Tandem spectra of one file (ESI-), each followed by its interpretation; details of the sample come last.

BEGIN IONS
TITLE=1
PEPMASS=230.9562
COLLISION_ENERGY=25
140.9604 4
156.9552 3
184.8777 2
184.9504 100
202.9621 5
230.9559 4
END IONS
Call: Likely inorganic or metal-containing ion. tR 119 s.

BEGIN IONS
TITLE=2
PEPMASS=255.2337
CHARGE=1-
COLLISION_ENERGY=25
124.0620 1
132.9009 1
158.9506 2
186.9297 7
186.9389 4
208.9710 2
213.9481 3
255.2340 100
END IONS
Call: Composition C16H31O2-; not identified further. Possibly formed in the source. tR 113 s.

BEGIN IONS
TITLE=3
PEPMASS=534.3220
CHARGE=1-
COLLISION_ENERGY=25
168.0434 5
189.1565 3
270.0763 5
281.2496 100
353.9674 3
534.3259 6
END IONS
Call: Tentatively the lipid PE 21:1 (C26H50NO8P, [M-H]-). tR 118 s.
Peak formulas, by exact mass: m/z 168.0434 C4H11NO4P- | m/z 270.0763 C8H17NO7P- | m/z 281.2496 C18H33O2- | m/z 534.3259 C26H49NO8P- (precursor)

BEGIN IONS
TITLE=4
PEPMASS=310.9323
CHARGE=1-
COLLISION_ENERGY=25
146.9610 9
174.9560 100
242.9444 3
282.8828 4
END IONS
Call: Likely inorganic or metal-containing ion. tR 108 s.

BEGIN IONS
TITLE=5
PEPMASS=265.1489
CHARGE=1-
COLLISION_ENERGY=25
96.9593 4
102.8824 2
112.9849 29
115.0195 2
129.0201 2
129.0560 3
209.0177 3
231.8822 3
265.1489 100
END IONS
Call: Likely inorganic or metal-containing ion. tR 108 s.

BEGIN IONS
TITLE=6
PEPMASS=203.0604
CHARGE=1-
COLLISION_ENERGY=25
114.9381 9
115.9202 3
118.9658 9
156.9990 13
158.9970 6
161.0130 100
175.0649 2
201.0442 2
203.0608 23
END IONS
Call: Ranked ion formulas (unconfirmed): C7H12N2O3P-, score 0.09. Neutral losses: C3H6 to 161.0130. tR 109 s.

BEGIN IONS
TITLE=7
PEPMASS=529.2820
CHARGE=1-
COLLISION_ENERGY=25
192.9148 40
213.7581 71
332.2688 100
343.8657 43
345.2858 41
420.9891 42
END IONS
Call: Ion formula probably C30H41O8-. This scan alone may not settle the call. Some main peaks are unassigned, so the spectrum may be mixed. tR 122 s.

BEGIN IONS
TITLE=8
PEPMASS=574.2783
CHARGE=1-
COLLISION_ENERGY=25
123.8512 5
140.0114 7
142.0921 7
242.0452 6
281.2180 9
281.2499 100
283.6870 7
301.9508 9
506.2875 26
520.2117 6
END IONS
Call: Ion formula probably C25H46NNaO10P-. Another ion of the same compound would help confirm this. tR 124 s.
Peak formulas, by exact mass: m/z 281.2499 C18H33O2-

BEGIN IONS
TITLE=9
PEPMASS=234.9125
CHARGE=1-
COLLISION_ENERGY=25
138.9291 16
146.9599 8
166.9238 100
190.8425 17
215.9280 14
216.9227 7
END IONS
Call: Likely inorganic or metal-containing ion. tR 108 s.

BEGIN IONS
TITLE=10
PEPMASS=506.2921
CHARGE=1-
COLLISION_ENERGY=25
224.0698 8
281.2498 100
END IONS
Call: Ion formula probably C24H45NO8P-. The spectrum may be mixed. tR 123 s.
Peak formulas, by exact mass: m/z 224.0698 C7H15NO5P- | m/z 281.2498 C18H33O2-

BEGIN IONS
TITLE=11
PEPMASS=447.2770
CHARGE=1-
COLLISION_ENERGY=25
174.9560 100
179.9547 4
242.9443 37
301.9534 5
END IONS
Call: Ion formula probably C26H39O6-. Some main peaks are unassigned, so the spectrum may be mixed. The spectrum may be mixed. tR 125 s.

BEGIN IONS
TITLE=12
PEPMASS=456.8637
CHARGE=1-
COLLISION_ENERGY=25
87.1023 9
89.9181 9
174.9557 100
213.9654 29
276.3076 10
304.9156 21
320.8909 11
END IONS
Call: Likely inorganic or metal-containing ion. tR 107 s.

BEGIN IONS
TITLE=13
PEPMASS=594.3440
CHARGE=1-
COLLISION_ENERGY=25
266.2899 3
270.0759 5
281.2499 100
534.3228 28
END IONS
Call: Composition C28H53NO10P-; not identified further. Likely class: Glycerophospholipids. tR 114 s.
Candidates for C27H53NO8P [M+HCOO]-, with the chance of each: CCCCCCCCC=CCCCCCCCC(=O)OCC(COP(=O)(O)OCC[N+](C)(C)C)OC=O 0.23 | CCCCCCCCC=CCCCCCCCC(=O)OC(COC=O)COP(=O)(O)OCC[N+](C)(C)C 0.08 | none of these 0.69
Peak formulas, by exact mass: m/z 270.0759 C8H17NO7P- | m/z 281.2499 C18H33O2- | m/z 534.3228 C26H49NO8P- (C2H4O2 lost)

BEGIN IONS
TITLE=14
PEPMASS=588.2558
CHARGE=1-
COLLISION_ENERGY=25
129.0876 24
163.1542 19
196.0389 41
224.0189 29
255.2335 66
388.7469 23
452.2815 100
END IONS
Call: Ranked ion formulas (unconfirmed): C33H38N3O5S-, score 0.17. tR 123 s.

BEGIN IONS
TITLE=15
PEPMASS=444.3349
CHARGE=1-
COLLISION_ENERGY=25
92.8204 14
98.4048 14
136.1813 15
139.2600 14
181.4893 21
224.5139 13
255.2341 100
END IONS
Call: Ion formula probably C24H46NO6-. This scan alone may not settle the call. tR 109 s.
Peak formulas, by exact mass: m/z 255.2341 C16H31O2-

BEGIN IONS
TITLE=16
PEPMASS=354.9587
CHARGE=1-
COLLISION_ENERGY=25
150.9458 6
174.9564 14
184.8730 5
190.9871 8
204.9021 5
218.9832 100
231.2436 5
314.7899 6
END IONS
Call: Likely inorganic or metal-containing ion. tR 108 s.

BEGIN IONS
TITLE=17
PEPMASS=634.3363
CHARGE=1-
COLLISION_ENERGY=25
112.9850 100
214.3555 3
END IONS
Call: Composition C28H54NNaO11P-; not identified further. Another ion of the same compound would help confirm this. tR 118 s.

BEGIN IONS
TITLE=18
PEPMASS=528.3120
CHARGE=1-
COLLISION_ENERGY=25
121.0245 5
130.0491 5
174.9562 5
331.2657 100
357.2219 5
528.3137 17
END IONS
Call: Probably LPE 22:4, C27H48NO7P, as [M-H]-. tR 117 s.
Peak formulas, by exact mass: m/z 331.2657 C22H35O2- | m/z 357.2219 C19H34O4P- | m/z 528.3137 C27H47NO7P- (precursor)

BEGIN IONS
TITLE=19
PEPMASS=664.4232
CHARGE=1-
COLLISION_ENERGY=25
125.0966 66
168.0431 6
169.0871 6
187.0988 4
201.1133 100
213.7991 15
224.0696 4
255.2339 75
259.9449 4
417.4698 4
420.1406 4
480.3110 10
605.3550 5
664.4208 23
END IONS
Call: C33H63NO10P-; most likely C33H64NO10P as [M-H]-. No structure assigned. tR 127 s.
Peak formulas, by exact mass: m/z 168.0431 C4H11NO4P- | m/z 169.0871 C9H13O3- | m/z 187.0988 C9H15O4- | m/z 201.1133 C10H17O4- | m/z 255.2339 C16H31O2- | m/z 480.3110 C23H47NO7P- | m/z 664.4208 C33H63NO10P- (precursor)

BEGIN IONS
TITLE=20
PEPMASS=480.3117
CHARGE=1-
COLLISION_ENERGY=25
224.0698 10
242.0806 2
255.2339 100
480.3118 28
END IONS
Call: C23H47NO7P-; most likely C23H48NO7P as [M-H]-. No structure assigned. tR 111 s.
Candidates for C23H48NO7P [M-H]-, with the chance of each: CCCCCCCCCCCCCCCC(=O)OCC(O)COP(=O)(O)OCCN(C)C 0.30 | none of these 0.70
Peak formulas, by exact mass: m/z 224.0698 C7H15NO5P- | m/z 255.2339 C16H31O2- | m/z 480.3118 C23H47NO7P- (precursor)

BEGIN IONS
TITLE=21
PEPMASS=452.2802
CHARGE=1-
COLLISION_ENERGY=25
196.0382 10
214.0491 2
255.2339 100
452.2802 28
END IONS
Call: Probably LPE 16:0, C21H44NO7P, as [M-H]-. tR 117 s.
Peak formulas, by exact mass: m/z 196.0382 C5H11NO5P- | m/z 255.2339 C16H31O2- | m/z 452.2802 C21H43NO7P- (precursor)

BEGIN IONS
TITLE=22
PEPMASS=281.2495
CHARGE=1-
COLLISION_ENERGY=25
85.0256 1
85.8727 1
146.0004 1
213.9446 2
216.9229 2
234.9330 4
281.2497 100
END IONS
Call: Ion formula probably C18H33O2-. Possibly formed in the source. tR 120 s.

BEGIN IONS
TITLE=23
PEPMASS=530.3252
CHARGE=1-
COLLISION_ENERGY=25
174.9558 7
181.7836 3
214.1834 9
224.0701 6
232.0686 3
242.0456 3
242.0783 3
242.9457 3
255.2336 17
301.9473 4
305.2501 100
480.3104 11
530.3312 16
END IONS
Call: C27H49NO7P-; most likely C27H50NO7P as [M-H]-. No structure assigned. Likely class: Glycerophospholipids. The spectrum may be mixed. tR 109 s.
Candidates for C27H50NO7P [M-H]-, with the chance of each: CCCCCCCCC=CCC=CCC=CCCCC(=O)OCC(O)COP(=O)(O)OCCN(C)C (in silico) 0.12 | none of these 0.88
Peak formulas, by exact mass: m/z 224.0701 C7H15NO5P- | m/z 255.2336 C16H31O2- | m/z 305.2501 C20H33O2- | m/z 480.3104 C23H47NO7P- (C4H2 lost) | m/z 530.3312 C27H49NO7P- (precursor)

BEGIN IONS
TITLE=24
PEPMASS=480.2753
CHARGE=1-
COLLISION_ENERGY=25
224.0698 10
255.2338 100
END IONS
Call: C22H43NO8P-; most likely C22H44NO8P as [M-H]-. No structure assigned. Likely class: Glycerophospholipids. The spectrum may be mixed. tR 117 s.
Candidates for C22H44NO8P [M-H]-, with the chance of each: CCCCCCCCCCCCCCCC(=O)OCC(COP(=O)(O)OCCN)OC=O (in silico) 0.10 | 1,2-diheptanoyl-glycero-3-phosphocholine, CCCCCCC(=O)OCC(COP(=O)([O-])OCC[N+](C)(C)C)OC(=O)CCCCCC 0.09 | none of these 0.81
Peak formulas, by exact mass: m/z 224.0698 C7H15NO5P- | m/z 255.2338 C16H31O2-

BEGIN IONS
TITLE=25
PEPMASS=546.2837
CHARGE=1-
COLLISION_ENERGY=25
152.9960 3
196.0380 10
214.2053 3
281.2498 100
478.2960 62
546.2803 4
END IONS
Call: Probably LPE 18:1, C23H46NO7P, as [M-H+HCOONa]-. Another ion of the same compound would help confirm this. tR 123 s.
Peak formulas, by exact mass: m/z 281.2498 C18H33O2- | m/z 478.2960 C23H45NO7P- (CHNaO2 lost) | m/z 546.2803 C24H46NNaO9P- (precursor)

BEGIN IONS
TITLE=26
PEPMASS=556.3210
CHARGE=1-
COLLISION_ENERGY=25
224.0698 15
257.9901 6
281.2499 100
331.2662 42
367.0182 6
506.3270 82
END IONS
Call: Tentatively the lipid LPC 18:1 (C26H52NO7P, [M+Cl]-). tR 120 s.
Peak formulas, by exact mass: m/z 281.2499 C18H33O2-

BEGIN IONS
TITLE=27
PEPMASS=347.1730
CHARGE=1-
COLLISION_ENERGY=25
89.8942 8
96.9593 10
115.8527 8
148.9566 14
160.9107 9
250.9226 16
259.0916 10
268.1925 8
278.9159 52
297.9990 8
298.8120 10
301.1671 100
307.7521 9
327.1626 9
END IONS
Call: Ion formula probably C16H27O8-. This scan alone may not settle the call. tR 111 s.
Peak formulas, by exact mass: m/z 301.1671 C15H25O6- (CH2O2 lost)

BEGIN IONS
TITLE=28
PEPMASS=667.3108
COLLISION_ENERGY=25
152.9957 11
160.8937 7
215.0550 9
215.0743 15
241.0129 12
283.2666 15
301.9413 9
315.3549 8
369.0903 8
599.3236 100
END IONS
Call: Probably LPI 18:0, C27H53O12P, as [M-H+HCOONa]-. Another ion of the same compound would help confirm this. tR 120 s.
Peak formulas, by exact mass: m/z 215.0550 C7H12NaO6- | m/z 599.3236 C27H52O12P- (CHNaO2 lost)

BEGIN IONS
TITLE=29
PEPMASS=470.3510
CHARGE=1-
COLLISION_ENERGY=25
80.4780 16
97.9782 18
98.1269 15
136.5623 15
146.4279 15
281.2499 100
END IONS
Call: Ion formula probably C26H48NO6-. tR 118 s.
Peak formulas, by exact mass: m/z 281.2499 C18H33O2-

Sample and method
Organism: Homo sapiens
MS platform: ABI Sciex 6600 TripleTOF
Preparation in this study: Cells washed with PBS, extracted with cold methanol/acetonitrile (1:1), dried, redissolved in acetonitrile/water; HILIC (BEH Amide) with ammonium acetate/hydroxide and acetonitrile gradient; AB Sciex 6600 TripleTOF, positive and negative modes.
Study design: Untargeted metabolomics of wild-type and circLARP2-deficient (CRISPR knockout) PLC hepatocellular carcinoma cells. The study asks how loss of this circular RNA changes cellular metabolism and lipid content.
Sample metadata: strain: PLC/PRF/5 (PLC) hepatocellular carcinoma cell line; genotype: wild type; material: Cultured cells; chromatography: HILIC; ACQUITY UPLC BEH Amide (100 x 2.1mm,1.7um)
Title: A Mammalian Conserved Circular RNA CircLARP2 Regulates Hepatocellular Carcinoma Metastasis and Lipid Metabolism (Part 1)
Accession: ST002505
